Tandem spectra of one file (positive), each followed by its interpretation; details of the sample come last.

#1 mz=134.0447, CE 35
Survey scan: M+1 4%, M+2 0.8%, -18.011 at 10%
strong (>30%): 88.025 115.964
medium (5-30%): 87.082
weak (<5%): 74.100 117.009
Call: Tentative composition C4H8NO4+. This scan alone may not settle the call. Much of the strong signal is not assigned to this ion. It comes off at 5.8 min.

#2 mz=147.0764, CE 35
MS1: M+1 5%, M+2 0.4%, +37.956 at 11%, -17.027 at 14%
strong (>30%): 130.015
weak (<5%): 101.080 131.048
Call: Tentative composition C5H11N2O3+. This scan alone may not settle the call. Much of the strong signal is not assigned to this ion. It comes off at 5.8 min.

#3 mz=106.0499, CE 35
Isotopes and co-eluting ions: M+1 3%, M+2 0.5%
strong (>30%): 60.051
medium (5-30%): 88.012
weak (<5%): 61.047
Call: The ion is C3H8NO3+. Much of the strong signal is not assigned to this ion. It comes off at 5.8 min.

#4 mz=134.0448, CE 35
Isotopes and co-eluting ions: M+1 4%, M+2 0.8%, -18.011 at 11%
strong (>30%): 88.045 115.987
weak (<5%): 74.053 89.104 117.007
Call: Tentative composition C4H8NO4+. This scan alone may not settle the call. Much of the strong signal is not assigned to this ion. It comes off at 5.8 min.

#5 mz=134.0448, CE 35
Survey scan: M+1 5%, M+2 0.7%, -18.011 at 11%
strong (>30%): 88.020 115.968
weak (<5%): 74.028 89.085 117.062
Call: Tentative composition C4H8NO4+. This scan alone may not settle the call. Much of the strong signal is not assigned to this ion. It comes off at 5.8 min.

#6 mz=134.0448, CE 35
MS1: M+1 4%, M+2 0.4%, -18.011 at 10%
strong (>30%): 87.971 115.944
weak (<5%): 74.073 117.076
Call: Tentative composition C4H8NO4+. This scan alone may not settle the call. Much of the strong signal is not assigned to this ion. It comes off at 5.9 min.

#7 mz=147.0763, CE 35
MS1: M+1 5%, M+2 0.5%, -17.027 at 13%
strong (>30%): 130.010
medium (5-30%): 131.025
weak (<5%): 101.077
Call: Tentative composition C5H11N2O3+. This scan alone may not settle the call. Much of the strong signal is not assigned to this ion. It comes off at 5.9 min.

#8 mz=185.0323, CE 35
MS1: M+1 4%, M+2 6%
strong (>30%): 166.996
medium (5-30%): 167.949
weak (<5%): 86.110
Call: Tentative composition C5H10KN2O3+. Another ion of the same compound would help confirm this. Much of the strong signal is not assigned to this ion. It comes off at 5.9 min.

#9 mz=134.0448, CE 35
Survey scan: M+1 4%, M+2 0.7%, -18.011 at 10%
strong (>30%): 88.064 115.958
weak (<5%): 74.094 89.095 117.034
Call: Tentative composition C4H8NO4+. This scan alone may not settle the call. Much of the strong signal is not assigned to this ion. It comes off at 5.9 min.

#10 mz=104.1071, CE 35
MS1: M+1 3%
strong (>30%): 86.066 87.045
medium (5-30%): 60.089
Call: The ion is C5H14NO+. This scan alone may not settle the call. Much of the strong signal is not assigned to this ion. It comes off at 5.9 min.

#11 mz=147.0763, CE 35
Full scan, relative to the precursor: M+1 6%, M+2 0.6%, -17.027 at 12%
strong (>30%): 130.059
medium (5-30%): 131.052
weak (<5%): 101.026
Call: Tentative composition C5H11N2O3+. This scan alone may not settle the call. Much of the strong signal is not assigned to this ion. It comes off at 5.9 min.

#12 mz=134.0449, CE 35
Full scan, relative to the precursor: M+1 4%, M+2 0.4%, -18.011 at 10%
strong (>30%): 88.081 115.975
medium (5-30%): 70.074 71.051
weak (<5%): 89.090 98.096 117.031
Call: Tentative composition C4H8NO4+. This scan alone may not settle the call. Much of the strong signal is not assigned to this ion. It comes off at 5.9 min.

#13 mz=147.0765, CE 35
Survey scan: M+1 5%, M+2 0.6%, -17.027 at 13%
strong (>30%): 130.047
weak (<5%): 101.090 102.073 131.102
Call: Tentative composition C5H11N2O3+. It comes off at 6.0 min.

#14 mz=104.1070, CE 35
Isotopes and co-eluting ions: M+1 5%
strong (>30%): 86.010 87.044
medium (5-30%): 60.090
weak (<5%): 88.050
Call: The ion is C5H14NO+. This scan alone may not settle the call. Much of the strong signal is not assigned to this ion. It comes off at 6.0 min.

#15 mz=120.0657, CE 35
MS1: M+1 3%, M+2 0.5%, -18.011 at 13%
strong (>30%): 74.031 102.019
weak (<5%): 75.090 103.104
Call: Tentative composition C4H10NO3+. This scan alone may not settle the call. Much of the strong signal is not assigned to this ion. It comes off at 6.0 min.

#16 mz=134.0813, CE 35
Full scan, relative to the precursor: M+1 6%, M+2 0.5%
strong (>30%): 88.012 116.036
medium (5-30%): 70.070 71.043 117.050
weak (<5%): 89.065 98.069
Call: Tentative composition C5H12NO3+. Much of the strong signal is not assigned to this ion. It comes off at 6.0 min.

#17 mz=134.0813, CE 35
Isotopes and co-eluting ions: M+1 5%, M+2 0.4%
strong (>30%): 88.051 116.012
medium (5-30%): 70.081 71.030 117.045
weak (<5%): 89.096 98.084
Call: Tentative composition C5H12NO3+. Much of the strong signal is not assigned to this ion. It comes off at 6.0 min.

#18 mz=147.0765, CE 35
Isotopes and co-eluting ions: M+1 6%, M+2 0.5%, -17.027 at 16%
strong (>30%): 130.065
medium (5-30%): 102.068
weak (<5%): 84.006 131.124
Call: Tentative composition C5H11N2O3+. This scan alone may not settle the call. Much of the strong signal is not assigned to this ion. It comes off at 6.0 min.

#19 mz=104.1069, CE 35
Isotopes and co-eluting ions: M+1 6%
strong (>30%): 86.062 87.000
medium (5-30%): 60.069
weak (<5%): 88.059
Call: The ion is C5H14NO+. This scan alone may not settle the call. Much of the strong signal is not assigned to this ion. It comes off at 6.0 min.

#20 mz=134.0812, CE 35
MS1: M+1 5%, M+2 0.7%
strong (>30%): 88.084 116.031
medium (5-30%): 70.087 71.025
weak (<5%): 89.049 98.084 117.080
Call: Tentative composition C5H12NO3+. This scan alone may not settle the call. Much of the strong signal is not assigned to this ion. It comes off at 6.0 min.

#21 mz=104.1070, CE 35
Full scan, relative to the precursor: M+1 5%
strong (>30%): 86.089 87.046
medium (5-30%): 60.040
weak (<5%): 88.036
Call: The ion is C5H14NO+. This scan alone may not settle the call. Much of the strong signal is not assigned to this ion. It comes off at 6.1 min.

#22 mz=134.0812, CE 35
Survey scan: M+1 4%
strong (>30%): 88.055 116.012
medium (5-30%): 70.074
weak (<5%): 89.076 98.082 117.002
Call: Tentative composition C5H12NO3+. Much of the strong signal is not assigned to this ion. It comes off at 6.1 min.

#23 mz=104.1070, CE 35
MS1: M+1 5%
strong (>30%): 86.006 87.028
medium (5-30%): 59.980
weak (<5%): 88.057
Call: Tentative composition C5H14NO+. This scan alone may not settle the call. Much of the strong signal is not assigned to this ion. It comes off at 6.1 min.

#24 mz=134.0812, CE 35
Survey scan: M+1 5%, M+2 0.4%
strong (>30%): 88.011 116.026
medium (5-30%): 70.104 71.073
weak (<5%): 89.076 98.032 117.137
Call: Tentative composition C5H12NO3+. Much of the strong signal is not assigned to this ion. It comes off at 6.1 min.

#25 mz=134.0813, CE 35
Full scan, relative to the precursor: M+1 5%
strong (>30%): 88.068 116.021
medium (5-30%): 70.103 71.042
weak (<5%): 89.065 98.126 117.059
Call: Tentative composition C5H12NO3+. Much of the strong signal is not assigned to this ion. It comes off at 6.1 min.

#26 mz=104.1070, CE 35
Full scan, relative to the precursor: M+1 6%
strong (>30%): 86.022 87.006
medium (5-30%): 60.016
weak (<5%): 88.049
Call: Tentative composition C5H14NO+. This scan alone may not settle the call. Much of the strong signal is not assigned to this ion. It comes off at 6.1 min.

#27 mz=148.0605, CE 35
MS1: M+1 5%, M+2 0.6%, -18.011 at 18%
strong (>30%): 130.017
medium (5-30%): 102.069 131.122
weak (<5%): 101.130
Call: Tentative composition C5H10NO4+. This scan alone may not settle the call. Much of the strong signal is not assigned to this ion. It comes off at 6.1 min.

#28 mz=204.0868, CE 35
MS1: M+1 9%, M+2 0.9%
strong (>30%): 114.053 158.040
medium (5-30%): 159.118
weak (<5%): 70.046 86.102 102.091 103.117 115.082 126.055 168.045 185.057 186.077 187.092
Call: Tentative composition C8H14NO5+. The call may need more than this one scan. Much of the strong signal is not assigned to this ion. It comes off at 6.2 min.

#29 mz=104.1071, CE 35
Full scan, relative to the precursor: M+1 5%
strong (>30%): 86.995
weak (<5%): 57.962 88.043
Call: Tentative composition C5H14NO+. This scan alone may not settle the call. Much of the strong signal is not assigned to this ion. It comes off at 6.2 min.

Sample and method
Listed for the study as a whole: Jatropha curcas, blank sample
MS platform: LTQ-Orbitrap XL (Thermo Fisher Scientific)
This injection: dev stage: stage 1 (female flower-buds); isolate: KDRI2022_SE15_JC0001; tissue: fruit
Title: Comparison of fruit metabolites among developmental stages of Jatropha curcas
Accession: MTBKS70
